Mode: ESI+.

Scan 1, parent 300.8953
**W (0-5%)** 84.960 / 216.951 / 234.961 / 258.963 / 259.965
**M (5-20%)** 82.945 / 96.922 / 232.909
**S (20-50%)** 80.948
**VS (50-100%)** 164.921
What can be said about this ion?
Reads as inorganic or metal-containing ion. Observed at 16 s.

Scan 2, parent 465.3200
**W (0-5%)** 81.070 [C6H9+] / 90.063 / 108.044 / 123.117 [C9H15+] / 322.129
**M (5-20%)** 69.034 [C4H5O+] / 73.029 [C3H5O2+] / 87.044 [C4H7O2+] / 103.075 [C5H11O2+] / 134.069 / 147.102 [C7H15O3+] / 154.062 / 177.112 / 243.088 [C11H15O6+] / 310.074
**S (20-50%)** 59.050 [C3H7O+] / 133.065 [C9H9O+] / 133.086 / 155.069 [C8H11O3+] / 156.012 / 156.077
**VS (50-100%)** 89.060
Best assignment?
Tentative composition C27H45O6+. Observed at 181 s.

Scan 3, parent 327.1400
**M (5-20%)** 57.071 [C4H9+] / 73.029 [C3H5O2+] / 80.948 / 81.070 [C6H9+] / 93.071 [C7H9+] / 95.086 [C7H11+] / 105.071 [C8H9+] / 107.086 [C8H11+] / 119.086 [C9H11+] / 121.102 [C9H13+] / 123.081 [C8H11O+] / 123.118 [C9H15+] / 137.058 [C6H10NaO2+] / 155.835 / 163.040 [C9H7O3+] / 249.187 / 273.184
**S (20-50%)** 89.060 [C4H9O2+] / 133.086 [C6H13O3+] / 209.079 [C9H14NaO4+] / 227.090 [C9H16NaO5+]
**VS (50-100%)** 327.142 [C14H24NaO7+ precursor]
Best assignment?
Ion C14H24NaO7+, likely [M+Na]+ of C14H24O7; structure open. A better scan would help confirm this. Observed at 178 s.

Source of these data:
Source given for the study: environmental samples
Acquired on: Q Exactive
Preparation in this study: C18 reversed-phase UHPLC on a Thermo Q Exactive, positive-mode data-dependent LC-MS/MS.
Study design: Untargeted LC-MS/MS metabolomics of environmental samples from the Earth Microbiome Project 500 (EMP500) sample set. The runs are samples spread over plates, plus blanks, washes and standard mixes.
Sample metadata: method: C18 reversed-phase UHPLC, Q Exactive, positive mode
Title: EMP 500 Metabolomics
MassIVE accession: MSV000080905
